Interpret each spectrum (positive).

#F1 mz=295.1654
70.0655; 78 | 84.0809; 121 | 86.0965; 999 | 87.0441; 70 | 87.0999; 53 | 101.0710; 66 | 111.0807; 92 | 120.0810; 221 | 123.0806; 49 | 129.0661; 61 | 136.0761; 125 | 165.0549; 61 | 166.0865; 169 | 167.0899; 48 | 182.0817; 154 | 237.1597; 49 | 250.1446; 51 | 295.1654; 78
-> Likely H-Leu-Tyr-OH, CC(C)CC(N)C(=O)NC(Cc1ccc(O)cc1)C(=O)O or a close isomer (C15H22N2O4, [M+H]+). Elutes at 1.5 min.
Candidates for C15H22N2O4 [M+H]+, with the chance of each: H-Leu-Tyr-OH, CC(C)CC(N)C(=O)NC(Cc1ccc(O)cc1)C(=O)O, p=32% | Ile-Tyr, CCC(C)C(N)C(=O)NC(Cc1ccc(O)cc1)C(=O)O, p=11% | not listed, p=57%
Assigned peaks: 70.0655 C4H8N+ | 84.0809 C5H10N+ | 86.0965 C5H12N+ | 87.0441 C4H7O2+ | 101.0710 C4H9N2O+ | 111.0807 C7H11O+ | 120.0810 C8H10N+ | 123.0806 C8H11O+ | 129.0661 C5H9N2O2+ | 136.0761 C8H10NO+ | 165.0549 C9H9O3+ | 166.0865 C9H12NO2+ | 182.0817 C9H12NO3+ | 237.1597 C13H21N2O2+ | 250.1446 C14H20NO3+ | 295.1654 precursor

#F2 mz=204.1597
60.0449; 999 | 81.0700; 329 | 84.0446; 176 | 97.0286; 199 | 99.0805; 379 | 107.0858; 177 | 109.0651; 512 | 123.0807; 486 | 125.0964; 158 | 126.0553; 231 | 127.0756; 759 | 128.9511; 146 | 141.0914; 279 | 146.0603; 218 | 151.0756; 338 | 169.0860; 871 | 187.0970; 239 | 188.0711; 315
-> The ion is C10H22NO3+. A better scan would help confirm this. Elutes at 1.5 min.
Assigned peaks: 81.0700 C6H9+ | 97.0286 C5H5O2+ | 99.0805 C6H11O+ | 107.0858 C8H11+ | 109.0651 C7H9O+ | 123.0807 C8H11O+ | 125.0964 C8H13O+ | 127.0756 C7H11O2+ | 141.0914 C8H13O2+

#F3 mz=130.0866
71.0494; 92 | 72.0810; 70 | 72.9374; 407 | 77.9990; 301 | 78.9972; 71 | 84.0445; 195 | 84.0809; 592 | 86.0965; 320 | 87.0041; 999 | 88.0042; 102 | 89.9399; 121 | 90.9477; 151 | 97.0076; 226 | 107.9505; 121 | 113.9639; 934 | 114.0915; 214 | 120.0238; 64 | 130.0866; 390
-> Ion C6H12NO2+, likely [M+H]+ of C6H11NO2; structure open. Much of the strong signal is not assigned to this ion. Elutes at 1.5 min.

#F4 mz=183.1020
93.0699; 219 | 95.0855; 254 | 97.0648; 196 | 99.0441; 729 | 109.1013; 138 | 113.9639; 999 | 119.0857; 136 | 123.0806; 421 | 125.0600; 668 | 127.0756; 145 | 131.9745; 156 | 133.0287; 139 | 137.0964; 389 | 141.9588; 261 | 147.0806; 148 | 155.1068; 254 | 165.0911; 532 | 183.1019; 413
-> Ion C10H15O3+, likely [M+H]+ of C10H14O3; structure open. Elutes at 1.6 min.
Assigned peaks: 93.0699 C7H9+ | 95.0855 C7H11+ | 97.0648 C6H9O+ | 99.0441 C5H7O2+ | 109.1013 C8H13+ | 119.0857 C9H11+ | 123.0806 C8H11O+ | 125.0600 C7H9O2+ | 127.0756 C7H11O2+ | 137.0964 C9H13O+ | 147.0806 C10H11O+ | 155.1068 C9H15O2+ | 165.0911 C10H13O2+ | 183.1019 precursor

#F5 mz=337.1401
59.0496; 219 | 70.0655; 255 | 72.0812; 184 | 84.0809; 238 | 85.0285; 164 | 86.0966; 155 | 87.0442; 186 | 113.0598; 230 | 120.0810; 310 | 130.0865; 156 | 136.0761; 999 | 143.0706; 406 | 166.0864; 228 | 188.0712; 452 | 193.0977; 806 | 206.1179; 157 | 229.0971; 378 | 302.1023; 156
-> Ion formula probably C16H21N2O6+. Another ion of the same compound would help confirm this. Elutes at 1.6 min.
Assigned peaks: 59.0496 C3H7O+ | 70.0655 C4H8N+ | 72.0812 C4H10N+ | 84.0809 C5H10N+ | 85.0285 C4H5O2+ | 86.0966 C5H12N+ | 87.0442 C4H7O2+ | 113.0598 C6H9O2+ | 120.0810 C8H10N+ | 130.0865 C6H12NO2+ | 136.0761 C8H10NO+ | 143.0706 C7H11O3+ | 166.0864 C9H12NO2+ | 188.0712 C11H10NO2+ | 193.0977 C10H13N2O2+ | 206.1179 C12H16NO2+ | 229.0971 C13H13N2O2+ | 302.1023 C16H16NO5+

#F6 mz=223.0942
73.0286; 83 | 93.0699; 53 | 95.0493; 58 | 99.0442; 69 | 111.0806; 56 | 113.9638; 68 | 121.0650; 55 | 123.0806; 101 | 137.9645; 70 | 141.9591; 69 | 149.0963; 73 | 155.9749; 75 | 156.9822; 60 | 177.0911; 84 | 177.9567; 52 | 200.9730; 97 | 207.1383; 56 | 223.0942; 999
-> Ion formula probably C10H16NaO4+. Elutes at 1.6 min.
Assigned peaks: 73.0286 C3H5O2+ | 93.0699 C7H9+ | 95.0493 C6H7O+ | 99.0442 C5H7O2+ | 111.0806 C7H11O+ | 121.0650 C8H9O+ | 123.0806 C8H11O+ | 149.0963 C10H13O+ | 223.0942 precursor

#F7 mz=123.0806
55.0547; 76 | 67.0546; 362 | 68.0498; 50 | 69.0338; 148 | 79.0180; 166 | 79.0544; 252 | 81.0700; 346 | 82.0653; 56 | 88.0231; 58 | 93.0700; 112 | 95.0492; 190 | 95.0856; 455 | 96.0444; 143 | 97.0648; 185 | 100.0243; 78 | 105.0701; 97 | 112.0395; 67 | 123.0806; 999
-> Ion C8H11O+, likely [M+H]+ of C8H10O; structure open. Elutes at 1.7 min.
Assigned peaks: 55.0547 C4H7+ | 67.0546 C5H7+ | 69.0338 C4H5O+ | 79.0180 C5H3O+ | 79.0544 C6H7+ | 81.0700 C6H9+ | 93.0700 C7H9+ | 95.0492 C6H7O+ | 95.0856 C7H11+ | 97.0648 C6H9O+ | 105.0701 C8H9+ | 123.0806 precursor

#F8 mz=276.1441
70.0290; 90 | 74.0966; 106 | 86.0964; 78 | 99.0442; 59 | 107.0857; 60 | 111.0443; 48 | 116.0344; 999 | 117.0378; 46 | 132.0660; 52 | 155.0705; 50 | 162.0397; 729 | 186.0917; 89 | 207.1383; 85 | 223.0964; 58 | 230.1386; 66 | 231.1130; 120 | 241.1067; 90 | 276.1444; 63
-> Ion C12H22NO6+, likely [M+H]+ of C12H21NO6; structure open. A better scan would help confirm this. Elutes at 1.7 min.
Assigned peaks: 70.0290 C3H4NO+ | 74.0966 C4H12N+ | 86.0964 C5H12N+ | 99.0442 C5H7O2+ | 107.0857 C8H11+ | 111.0443 C6H7O2+ | 116.0344 C4H6NO3+ | 132.0660 C5H10NO3+ | 155.0705 C8H11O3+ | 162.0397 C5H8NO5+ | 186.0917 C12H12NO+ | 223.0964 C12H15O4+ | 230.1386 C11H20NO4+ | 241.1067 C12H17O5+ | 276.1444 precursor

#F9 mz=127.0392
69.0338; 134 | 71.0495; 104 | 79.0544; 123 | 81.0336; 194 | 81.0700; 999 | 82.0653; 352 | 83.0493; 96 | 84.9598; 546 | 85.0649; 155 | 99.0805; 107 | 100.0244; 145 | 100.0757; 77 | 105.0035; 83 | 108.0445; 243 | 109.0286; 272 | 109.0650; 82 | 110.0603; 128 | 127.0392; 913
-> Ion formula probably C6H7O3+. A better scan would help confirm this. Much of the strong signal is not assigned to this ion. Elutes at 1.7 min.

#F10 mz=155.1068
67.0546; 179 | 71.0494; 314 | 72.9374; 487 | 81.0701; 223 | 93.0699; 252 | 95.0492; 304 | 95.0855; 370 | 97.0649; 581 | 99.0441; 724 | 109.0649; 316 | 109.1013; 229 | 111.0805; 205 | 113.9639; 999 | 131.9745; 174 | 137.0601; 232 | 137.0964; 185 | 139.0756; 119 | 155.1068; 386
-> Ion C9H15O2+, likely [M+H]+ of C9H14O2; structure open. Elutes at 1.7 min.
Assigned peaks: 67.0546 C5H7+ | 71.0494 C4H7O+ | 81.0701 C6H9+ | 93.0699 C7H9+ | 95.0492 C6H7O+ | 95.0855 C7H11+ | 97.0649 C6H9O+ | 99.0441 C5H7O2+ | 109.0649 C7H9O+ | 109.1013 C8H13+ | 111.0805 C7H11O+ | 137.0964 C9H13O+ | 139.0756 C8H11O2+ | 155.1068 precursor

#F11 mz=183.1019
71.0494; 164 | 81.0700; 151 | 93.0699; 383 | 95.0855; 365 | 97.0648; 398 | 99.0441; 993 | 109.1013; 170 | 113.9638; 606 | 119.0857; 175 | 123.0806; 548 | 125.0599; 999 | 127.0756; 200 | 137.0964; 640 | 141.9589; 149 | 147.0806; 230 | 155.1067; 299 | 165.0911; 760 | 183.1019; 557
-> Ion C10H15O3+, likely [M+H]+ of C10H14O3; structure open. Elutes at 1.7 min.
Assigned peaks: 71.0494 C4H7O+ | 81.0700 C6H9+ | 93.0699 C7H9+ | 95.0855 C7H11+ | 97.0648 C6H9O+ | 99.0441 C5H7O2+ | 109.1013 C8H13+ | 119.0857 C9H11+ | 123.0806 C8H11O+ | 125.0599 C7H9O2+ | 127.0756 C7H11O2+ | 137.0964 C9H13O+ | 147.0806 C10H11O+ | 155.1067 C9H15O2+ | 165.0911 C10H13O2+ | 183.1019 precursor

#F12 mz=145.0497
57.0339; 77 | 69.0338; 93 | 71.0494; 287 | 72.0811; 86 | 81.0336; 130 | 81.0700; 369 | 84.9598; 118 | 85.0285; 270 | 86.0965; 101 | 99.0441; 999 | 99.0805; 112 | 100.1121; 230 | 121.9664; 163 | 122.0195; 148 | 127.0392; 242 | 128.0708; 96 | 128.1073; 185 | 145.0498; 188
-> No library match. No confident formula. Neutral losses: H2O to 127.0392, CH2O2 to 99.0441, C2H4O2 to 85.0285, C2H2O3 to 71.0494. Fragments with one fitting formula: 127.0392 C6H7O3+, 99.0441 C5H7O2+, 85.0285 C4H5O2+, 81.0336 C5H5O+, 71.0494 C4H7O+, 69.0338 C4H5O+, 57.0339 C3H5O+. Elutes at 1.7 min.

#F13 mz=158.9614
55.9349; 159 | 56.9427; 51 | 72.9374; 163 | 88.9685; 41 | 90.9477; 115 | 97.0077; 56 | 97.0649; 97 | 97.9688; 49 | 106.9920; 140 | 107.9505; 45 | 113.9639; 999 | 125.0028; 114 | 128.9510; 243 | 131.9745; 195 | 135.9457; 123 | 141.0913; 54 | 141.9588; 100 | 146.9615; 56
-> Likely inorganic or metal-containing ion. Elutes at 1.8 min.

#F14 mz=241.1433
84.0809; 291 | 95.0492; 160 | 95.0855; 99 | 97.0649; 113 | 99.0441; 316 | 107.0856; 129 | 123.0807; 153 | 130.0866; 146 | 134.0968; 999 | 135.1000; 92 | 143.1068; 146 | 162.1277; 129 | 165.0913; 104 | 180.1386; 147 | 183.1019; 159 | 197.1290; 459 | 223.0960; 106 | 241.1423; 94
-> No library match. No confident formula. Fragments with one fitting formula: 165.0913 C10H13O2+, 162.1277 C11H16N+, 143.1068 C8H15O2+, 134.0968 C9H12N+, 123.0807 C8H11O+, 107.0856 C8H11+, 99.0441 C5H7O2+, 97.0649 C6H9O+, 95.0855 C7H11+, 95.0492 C6H7O+, 84.0809 C5H10N+. Elutes at 1.9 min.

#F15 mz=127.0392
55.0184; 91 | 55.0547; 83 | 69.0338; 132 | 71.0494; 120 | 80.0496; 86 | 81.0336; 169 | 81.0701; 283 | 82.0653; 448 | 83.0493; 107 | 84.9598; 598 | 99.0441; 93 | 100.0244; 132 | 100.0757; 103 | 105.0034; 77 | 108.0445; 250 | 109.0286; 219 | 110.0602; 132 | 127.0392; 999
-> Ion formula probably C6H7O3+. A better scan would help confirm this. Elutes at 1.9 min.

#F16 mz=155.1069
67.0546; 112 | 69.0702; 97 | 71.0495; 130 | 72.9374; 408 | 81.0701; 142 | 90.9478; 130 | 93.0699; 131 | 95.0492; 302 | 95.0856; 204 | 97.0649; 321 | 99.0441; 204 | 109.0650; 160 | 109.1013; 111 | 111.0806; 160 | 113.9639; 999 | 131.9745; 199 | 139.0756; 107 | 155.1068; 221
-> Ion C9H15O2+, likely [M+H]+ of C9H14O2; structure open. Elutes at 1.9 min.
Assigned peaks: 67.0546 C5H7+ | 69.0702 C5H9+ | 71.0495 C4H7O+ | 81.0701 C6H9+ | 93.0699 C7H9+ | 95.0492 C6H7O+ | 95.0856 C7H11+ | 97.0649 C6H9O+ | 99.0441 C5H7O2+ | 109.0650 C7H9O+ | 109.1013 C8H13+ | 111.0806 C7H11O+ | 139.0756 C8H11O2+ | 155.1068 precursor

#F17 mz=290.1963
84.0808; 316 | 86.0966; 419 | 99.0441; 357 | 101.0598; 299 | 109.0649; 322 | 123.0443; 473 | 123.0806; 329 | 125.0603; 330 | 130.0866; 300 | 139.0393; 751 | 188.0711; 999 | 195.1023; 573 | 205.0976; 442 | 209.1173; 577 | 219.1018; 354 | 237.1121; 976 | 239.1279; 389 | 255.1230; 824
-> Ion formula probably C14H28NO5+. A better scan would help confirm this. Elutes at 1.9 min.
Assigned peaks: 84.0808 C5H10N+ | 86.0966 C5H12N+ | 99.0441 C5H7O2+ | 101.0598 C5H9O2+ | 109.0649 C7H9O+ | 123.0443 C7H7O2+ | 123.0806 C8H11O+ | 125.0603 C7H9O2+ | 130.0866 C6H12NO2+ | 139.0393 C7H7O3+ | 195.1023 C11H15O3+ | 209.1173 C12H17O3+

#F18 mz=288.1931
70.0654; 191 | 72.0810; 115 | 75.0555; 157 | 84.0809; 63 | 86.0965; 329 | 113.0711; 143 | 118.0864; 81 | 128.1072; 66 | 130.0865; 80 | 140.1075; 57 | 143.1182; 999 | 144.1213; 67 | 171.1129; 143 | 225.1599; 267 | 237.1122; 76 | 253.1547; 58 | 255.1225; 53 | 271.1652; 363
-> Ion C13H26N3O4+, likely [M+H]+ of C13H25N3O4; structure open. Elutes at 1.9 min.
Assigned peaks: 70.0654 C4H8N+ | 72.0810 C4H10N+ | 75.0555 C2H7N2O+ | 84.0809 C5H10N+ | 86.0965 C5H12N+ | 113.0711 C5H9N2O+ | 118.0864 C5H12NO2+ | 128.1072 C7H14NO+ | 130.0865 C6H12NO2+ | 140.1075 C8H14NO+ | 143.1182 C7H15N2O+ | 171.1129 C8H15N2O2+ | 225.1599 C12H21N2O2+ | 253.1547 C13H21N2O3+ | 271.1652 C13H23N2O4+

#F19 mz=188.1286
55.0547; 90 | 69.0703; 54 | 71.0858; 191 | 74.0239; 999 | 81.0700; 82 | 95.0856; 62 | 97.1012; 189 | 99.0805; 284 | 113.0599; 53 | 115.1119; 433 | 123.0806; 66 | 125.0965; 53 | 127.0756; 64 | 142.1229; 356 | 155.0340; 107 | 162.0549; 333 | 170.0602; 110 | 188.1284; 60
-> [M+H]+ of C9H17NO3; a weak lead is 2-amino-4-oxononanoic acid, CCCCCC(=O)CC(N)C(=O)O or something close to it. Elutes at 2.0 min.
Candidates for C9H17NO3 [M+H]+, with the chance of each: 2-amino-4-oxononanoic acid, CCCCCC(=O)CC(N)C(=O)O, p=41% | not listed, p=59%
Assigned peaks: 55.0547 C4H7+ | 69.0703 C5H9+ | 71.0858 C5H11+ | 74.0239 C2H4NO2+ | 81.0700 C6H9+ | 95.0856 C7H11+ | 97.1012 C7H13+ | 99.0805 C6H11O+ | 113.0599 C6H9O2+ | 115.1119 C7H15O+ | 123.0806 C8H11O+ | 125.0965 C8H13O+ | 127.0756 C7H11O2+ | 142.1229 C8H16NO+ | 188.1284 precursor

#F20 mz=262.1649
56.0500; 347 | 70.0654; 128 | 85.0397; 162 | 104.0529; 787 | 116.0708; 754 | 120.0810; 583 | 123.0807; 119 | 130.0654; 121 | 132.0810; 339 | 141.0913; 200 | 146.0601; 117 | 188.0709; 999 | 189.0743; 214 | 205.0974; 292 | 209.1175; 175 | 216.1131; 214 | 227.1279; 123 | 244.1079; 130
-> The ion is C12H24NO5+. A better scan would help confirm this. Elutes at 2.0 min.
Assigned peaks: 123.0807 C8H11O+ | 141.0913 C8H13O2+ | 209.1175 C12H17O3+ | 227.1279 C12H19O4+

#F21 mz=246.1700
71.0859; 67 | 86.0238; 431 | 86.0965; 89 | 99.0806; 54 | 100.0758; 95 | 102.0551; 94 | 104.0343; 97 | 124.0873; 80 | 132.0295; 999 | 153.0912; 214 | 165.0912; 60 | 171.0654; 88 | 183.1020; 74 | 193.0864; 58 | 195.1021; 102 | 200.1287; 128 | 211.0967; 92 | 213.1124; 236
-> Ion formula probably C12H24NO4+. Elutes at 2.0 min.
Assigned peaks: 71.0859 C5H11+ | 86.0238 C3H4NO2+ | 86.0965 C5H12N+ | 99.0806 C6H11O+ | 100.0758 C5H10NO+ | 102.0551 C4H8NO2+ | 104.0343 C3H6NO3+ | 132.0295 C4H6NO4+ | 153.0912 C9H13O2+ | 165.0912 C10H13O2+ | 183.1020 C10H15O3+ | 200.1287 C10H18NO3+

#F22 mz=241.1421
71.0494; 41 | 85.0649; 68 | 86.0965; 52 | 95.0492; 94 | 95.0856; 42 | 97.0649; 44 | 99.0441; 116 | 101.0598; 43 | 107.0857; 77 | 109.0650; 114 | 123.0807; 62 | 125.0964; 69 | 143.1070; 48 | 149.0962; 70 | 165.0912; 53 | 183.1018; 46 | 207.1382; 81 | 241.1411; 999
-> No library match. No confident formula. Fragments with one fitting formula: 165.0912 C10H13O2+, 149.0962 C10H13O+, 143.1070 C8H15O2+, 125.0964 C8H13O+, 123.0807 C8H11O+, 109.0650 C7H9O+, 107.0857 C8H11+, 101.0598 C5H9O2+, 99.0441 C5H7O2+, 97.0649 C6H9O+, 95.0856 C7H11+, 95.0492 C6H7O+, 86.0965 C5H12N+, 85.0649 C5H9O+, 71.0494 C4H7O+. Elutes at 2.1 min.

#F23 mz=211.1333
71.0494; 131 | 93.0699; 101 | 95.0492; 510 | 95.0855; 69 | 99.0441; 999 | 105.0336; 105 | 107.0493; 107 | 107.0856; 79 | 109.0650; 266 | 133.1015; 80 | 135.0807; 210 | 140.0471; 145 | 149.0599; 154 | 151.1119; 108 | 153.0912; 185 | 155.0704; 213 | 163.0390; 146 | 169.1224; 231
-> Ion C12H19O3+, likely [M+H]+ of C12H18O3; structure open. Elutes at 2.1 min.
Assigned peaks: 71.0494 C4H7O+ | 93.0699 C7H9+ | 95.0492 C6H7O+ | 95.0855 C7H11+ | 99.0441 C5H7O2+ | 105.0336 C7H5O+ | 107.0493 C7H7O+ | 107.0856 C8H11+ | 109.0650 C7H9O+ | 133.1015 C10H13+ | 135.0807 C9H11O+ | 140.0471 C7H8O3+• | 149.0599 C9H9O2+ | 151.1119 C10H15O+ | 153.0912 C9H13O2+ | 155.0704 C8H11O3+ | 169.1224 C10H17O2+

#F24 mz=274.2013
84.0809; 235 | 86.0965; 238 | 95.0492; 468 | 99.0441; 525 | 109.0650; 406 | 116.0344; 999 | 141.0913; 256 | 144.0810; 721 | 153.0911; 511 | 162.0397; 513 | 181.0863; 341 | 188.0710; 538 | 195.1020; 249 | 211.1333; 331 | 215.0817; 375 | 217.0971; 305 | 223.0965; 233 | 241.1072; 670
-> Ion formula probably C14H28NO4+. A better scan would help confirm this. Elutes at 2.1 min.
Assigned peaks: 84.0809 C5H10N+ | 86.0965 C5H12N+ | 95.0492 C6H7O+ | 99.0441 C5H7O2+ | 109.0650 C7H9O+ | 116.0344 C4H6NO3+ | 141.0913 C8H13O2+ | 144.0810 C10H10N+ | 211.1333 C12H19O3+

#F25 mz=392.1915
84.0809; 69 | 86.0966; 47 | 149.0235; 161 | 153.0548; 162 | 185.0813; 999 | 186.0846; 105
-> Ion C17H30NO9+, likely [M+NH4]+ of C17H26O9; structure open. Elutes at 2.1 min.
Assigned peaks: 149.0235 C8H5O3+ | 153.0548 C8H9O3+ | 185.0813 C9H13O4+

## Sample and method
Organism: Homo sapiens
MS platform: Q Exactive
Study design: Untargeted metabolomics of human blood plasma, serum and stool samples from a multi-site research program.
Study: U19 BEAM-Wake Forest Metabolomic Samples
